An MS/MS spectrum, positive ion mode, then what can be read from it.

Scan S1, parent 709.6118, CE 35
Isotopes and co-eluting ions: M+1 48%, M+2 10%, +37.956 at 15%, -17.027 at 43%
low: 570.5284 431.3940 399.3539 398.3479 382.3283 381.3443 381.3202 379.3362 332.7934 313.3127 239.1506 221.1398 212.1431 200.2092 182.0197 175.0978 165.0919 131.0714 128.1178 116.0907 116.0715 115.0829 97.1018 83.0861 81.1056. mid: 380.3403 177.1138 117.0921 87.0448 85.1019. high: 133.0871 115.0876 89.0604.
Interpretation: Low-mass fragments fit 97.1018 C7H13+, 83.0861 C6H11+. Eluted at 461 s.

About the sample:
Organism: Homo sapiens
MS platform: Obitrap ID-X Tribrid
Time: 219 days post-mortem
Method: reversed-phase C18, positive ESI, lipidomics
Material: tibial bone
Decomposition stage: Skeletonised
Clinical group: deceased body donor
Study: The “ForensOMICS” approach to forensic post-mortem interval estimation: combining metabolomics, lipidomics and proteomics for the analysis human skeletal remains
